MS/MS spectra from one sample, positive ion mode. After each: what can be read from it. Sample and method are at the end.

MsmsSpectrum(Spectrum="S1", PrecMz=279.1704, msms={93.070: (5, "C7H9+ (loss of C8H14N2O3)"), 103.055: (13, "C8H7+ (loss of C7H16N2O3)"), 104.061: 4, 120.081: (100, "C8H10N+ (loss of C7H13NO3)"), 121.085: 10, 149.023: (4, "C8H5O3+ (loss of C7H18N2)")})
-> Tentatively 2-[[(2S)-2-amino-3-phenylpropanoyl]amino]hexanoic acid, CCCCC(NC(=O)C(N)Cc1ccccc1)C(=O)O or a related isomer (C15H22N2O3, [M+H]+). Likely class: Carboxylic acids and derivatives. Confidence 0.52. Elutes at 2.8 min.

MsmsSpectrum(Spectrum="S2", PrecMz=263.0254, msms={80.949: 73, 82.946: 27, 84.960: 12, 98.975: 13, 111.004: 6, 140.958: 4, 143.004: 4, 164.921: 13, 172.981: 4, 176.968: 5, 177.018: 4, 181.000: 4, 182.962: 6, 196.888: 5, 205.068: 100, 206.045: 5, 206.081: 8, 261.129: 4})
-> Likely inorganic or metal-containing ion. Confidence 0.80. Elutes at 0.3 min.

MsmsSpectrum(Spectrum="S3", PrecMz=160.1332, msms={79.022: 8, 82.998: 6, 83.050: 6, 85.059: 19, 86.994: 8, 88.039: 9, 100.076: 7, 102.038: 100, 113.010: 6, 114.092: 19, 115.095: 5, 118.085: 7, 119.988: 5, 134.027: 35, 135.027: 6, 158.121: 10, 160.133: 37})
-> Best ion formula, uncertain: C8H18NO2+. Some main peaks are unassigned, so the spectrum may be mixed. Elutes at 0.3 min.

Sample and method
Source given for the study: fish gut microbiome
Mass spectrometer: maXis
Sample metadata: material: gut microbiome culture with seaweed; method: maXis LC-MS/MS
Project: Seaweed Digestion Cultures
MassIVE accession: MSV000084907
